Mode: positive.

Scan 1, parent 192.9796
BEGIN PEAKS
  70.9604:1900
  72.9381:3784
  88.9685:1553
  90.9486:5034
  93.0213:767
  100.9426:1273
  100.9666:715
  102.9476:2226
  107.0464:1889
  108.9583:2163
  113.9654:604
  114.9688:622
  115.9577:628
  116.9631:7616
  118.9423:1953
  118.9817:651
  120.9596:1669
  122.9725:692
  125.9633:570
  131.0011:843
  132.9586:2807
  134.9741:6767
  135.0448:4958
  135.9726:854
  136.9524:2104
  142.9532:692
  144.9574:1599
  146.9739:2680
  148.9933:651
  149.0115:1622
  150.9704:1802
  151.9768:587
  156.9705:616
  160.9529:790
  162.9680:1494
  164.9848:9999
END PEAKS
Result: Likely inorganic or metal-containing ion. (p = 0.80). Observed at 742 s.

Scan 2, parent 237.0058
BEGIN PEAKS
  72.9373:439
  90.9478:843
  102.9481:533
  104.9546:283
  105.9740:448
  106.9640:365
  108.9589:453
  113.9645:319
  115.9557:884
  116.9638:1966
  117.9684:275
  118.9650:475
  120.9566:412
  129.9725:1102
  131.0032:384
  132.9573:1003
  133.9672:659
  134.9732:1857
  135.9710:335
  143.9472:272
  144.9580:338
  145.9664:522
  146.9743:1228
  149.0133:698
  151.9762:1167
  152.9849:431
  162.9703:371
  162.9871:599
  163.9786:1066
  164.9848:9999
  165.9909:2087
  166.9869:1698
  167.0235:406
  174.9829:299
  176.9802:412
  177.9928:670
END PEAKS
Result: Likely inorganic or metal-containing ion. (p = 0.80). Observed at 745 s.

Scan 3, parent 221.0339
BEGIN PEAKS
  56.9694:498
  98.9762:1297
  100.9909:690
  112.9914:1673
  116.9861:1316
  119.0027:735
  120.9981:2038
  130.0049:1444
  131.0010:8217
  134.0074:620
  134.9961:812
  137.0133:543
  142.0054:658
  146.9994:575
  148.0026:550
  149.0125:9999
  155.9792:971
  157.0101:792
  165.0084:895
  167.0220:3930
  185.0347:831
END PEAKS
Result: Probably not a sample metabolite as such: calcium adduct ion, CaC6H13O6+. (p = 0.74). Observed at 738 s.

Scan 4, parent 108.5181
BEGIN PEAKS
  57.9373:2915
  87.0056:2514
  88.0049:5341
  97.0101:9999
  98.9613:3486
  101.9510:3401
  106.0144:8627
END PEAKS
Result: Likely inorganic or metal-containing ion. This scan alone may not settle the call. (p = 0.78). Observed at 732 s.

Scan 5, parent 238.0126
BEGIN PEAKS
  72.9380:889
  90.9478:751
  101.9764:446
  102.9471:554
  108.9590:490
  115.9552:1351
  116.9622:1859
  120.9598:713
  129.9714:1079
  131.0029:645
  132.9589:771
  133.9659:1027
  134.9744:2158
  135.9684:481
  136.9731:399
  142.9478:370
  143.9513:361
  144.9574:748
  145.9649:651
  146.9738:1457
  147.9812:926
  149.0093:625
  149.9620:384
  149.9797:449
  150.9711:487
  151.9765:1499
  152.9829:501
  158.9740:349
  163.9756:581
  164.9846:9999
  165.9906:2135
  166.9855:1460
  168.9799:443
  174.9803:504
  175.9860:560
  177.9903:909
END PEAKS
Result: Likely inorganic or metal-containing ion. (p = 0.80). Observed at 746 s.

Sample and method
Organism or sample type: Malus domestica
Acquired on: maXis
Study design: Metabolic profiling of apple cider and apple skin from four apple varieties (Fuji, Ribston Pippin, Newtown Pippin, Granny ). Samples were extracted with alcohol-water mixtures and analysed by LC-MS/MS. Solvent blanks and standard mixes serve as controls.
Material: apple cider
Strain: Ribston Pippin
